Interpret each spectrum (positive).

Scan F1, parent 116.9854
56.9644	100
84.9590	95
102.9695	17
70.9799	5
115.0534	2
Likely inorganic or metal-containing ion. Retention time: 432 s.

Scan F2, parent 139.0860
96.0674	100
139.0857	62	C7H11N2O+ (precursor)
56.9644	39
95.0596	35	C5H7N2+
88.9519	24
124.0623	22	C6H8N2O+•
84.9590	14
70.9798	14
111.0224	13
121.0752	9	C7H9N2+
55.0538	8	C4H7+
60.9572	8
93.0692	6
88.9902	6
68.0490	6	C4H6N+
83.0484	6	C5H7O+
125.0383	5
95.0483	5	C6H7O+
C7H11N2O+; most likely C7H10N2O as [M+H]+. No structure assigned. Retention time: 432 s.

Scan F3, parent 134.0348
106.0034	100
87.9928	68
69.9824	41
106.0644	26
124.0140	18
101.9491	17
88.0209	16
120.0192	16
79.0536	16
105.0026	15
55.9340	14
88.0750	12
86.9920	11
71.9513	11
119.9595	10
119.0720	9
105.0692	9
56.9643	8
Neutral losses: C2H4 to 106.0034, C2H6O to 87.9928. Fragments with one fitting formula: 79.0536 C6H7+. Retention time: 432 s.

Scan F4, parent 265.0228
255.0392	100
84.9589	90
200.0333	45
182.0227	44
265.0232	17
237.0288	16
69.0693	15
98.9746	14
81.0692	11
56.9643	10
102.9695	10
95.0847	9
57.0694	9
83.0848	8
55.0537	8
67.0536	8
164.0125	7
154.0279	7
Likely calcium adduct ion: CaC8H9N4O4+. Retention time: 432 s.

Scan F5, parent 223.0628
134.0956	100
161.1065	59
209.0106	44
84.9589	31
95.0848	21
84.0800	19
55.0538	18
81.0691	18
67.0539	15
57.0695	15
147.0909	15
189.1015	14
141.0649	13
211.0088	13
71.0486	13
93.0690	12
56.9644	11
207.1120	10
Fragments with one fitting formula: 147.0909 C9H11N2+, 134.0956 C9H12N+, 95.0848 C7H11+, 93.0690 C7H9+, 84.0800 C5H10N+, 81.0691 C6H9+, 71.0486 C4H7O+, 67.0539 C5H7+, 57.0695 C4H9+, 55.0538 C4H7+. Possible markers: 84.0800 (lysine or pipecolate immonium). Retention time: 433 s.

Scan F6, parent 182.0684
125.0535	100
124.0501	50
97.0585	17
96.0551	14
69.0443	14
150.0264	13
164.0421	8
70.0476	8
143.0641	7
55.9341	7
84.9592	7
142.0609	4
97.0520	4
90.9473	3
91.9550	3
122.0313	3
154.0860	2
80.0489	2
Fragments with one fitting formula: 124.0501 C5H6N3O+, 96.0551 C4H6N3+, 69.0443 C3H5N2+. Retention time: 433 s.

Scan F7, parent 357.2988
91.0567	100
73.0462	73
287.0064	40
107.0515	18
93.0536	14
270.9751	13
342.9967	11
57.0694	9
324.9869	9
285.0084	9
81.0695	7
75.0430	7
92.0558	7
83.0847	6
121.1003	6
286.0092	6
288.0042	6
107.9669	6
Best ion formula, uncertain: C21H41O4+. Much of the strong signal is not assigned to this ion. Retention time: 433 s.

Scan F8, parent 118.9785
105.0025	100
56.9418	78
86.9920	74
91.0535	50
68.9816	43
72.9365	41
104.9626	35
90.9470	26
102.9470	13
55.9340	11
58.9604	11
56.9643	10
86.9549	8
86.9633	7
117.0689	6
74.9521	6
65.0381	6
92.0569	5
Likely iron adduct ion: FeC2H7O2+. Retention time: 434 s.

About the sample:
Organism: Homo sapiens
MS platform: Orbitrap Fusion Lumos
Preparation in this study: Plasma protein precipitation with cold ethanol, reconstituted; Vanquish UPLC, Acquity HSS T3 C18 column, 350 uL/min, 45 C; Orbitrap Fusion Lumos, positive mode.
This injection: method: C18 HSS T3, positive mode; extract: cold ethanol protein precipitation; material: plasma (NIST SRM 1950)
Dataset: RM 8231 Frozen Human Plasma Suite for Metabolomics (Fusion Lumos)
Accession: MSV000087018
